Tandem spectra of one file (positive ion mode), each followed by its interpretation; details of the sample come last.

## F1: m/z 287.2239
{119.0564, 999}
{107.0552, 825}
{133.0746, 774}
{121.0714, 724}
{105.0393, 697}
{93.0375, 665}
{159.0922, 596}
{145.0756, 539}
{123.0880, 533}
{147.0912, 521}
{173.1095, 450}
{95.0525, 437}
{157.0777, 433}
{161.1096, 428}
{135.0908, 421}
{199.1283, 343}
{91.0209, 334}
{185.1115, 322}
Fragments with one fitting formula: 159.0922 C10H11N2+, 147.0912 C9H11N2+, 145.0756 C9H9N2+. Commonly read as 159.0922 (tryptophan immonium), though other structures fit. No formula scored well. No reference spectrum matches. It comes off at 5.3 min.

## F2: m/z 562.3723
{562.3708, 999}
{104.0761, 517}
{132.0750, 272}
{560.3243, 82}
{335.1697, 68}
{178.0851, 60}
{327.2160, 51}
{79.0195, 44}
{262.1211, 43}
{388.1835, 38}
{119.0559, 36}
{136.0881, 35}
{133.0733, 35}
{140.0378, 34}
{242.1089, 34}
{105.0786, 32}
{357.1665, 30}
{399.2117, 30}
No formula scored well. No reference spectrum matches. It comes off at 5.3 min.

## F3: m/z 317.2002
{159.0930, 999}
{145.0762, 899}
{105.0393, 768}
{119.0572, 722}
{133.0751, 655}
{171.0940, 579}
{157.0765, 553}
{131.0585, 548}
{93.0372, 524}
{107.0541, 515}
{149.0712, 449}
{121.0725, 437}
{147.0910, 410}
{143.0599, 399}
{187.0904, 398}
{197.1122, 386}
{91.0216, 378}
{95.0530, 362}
Fragments with one fitting formula: 157.0765 C10H9N2+, 145.0762 C9H9N2+, 143.0599 C9H7N2+. No formula scored well. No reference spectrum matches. It comes off at 5.3 min.

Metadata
Sample origin: Sarcophyton glaucum
Mass spectrometer: maXis
Study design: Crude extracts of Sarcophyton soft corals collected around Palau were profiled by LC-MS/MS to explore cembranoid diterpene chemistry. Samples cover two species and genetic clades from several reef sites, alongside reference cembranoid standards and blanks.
Extract: dichloromethane-methanol (1:1)
Method: C18 reverse phase, ESI positive, maXis
Strain: S. glaucum clade F
Setting: West Channel
Latitude and longitude as deposited: 7.54 N, 134.47 E
Material: soft coral crude extract
Data set: Sarcophyton coral samples from Palau
Keywords: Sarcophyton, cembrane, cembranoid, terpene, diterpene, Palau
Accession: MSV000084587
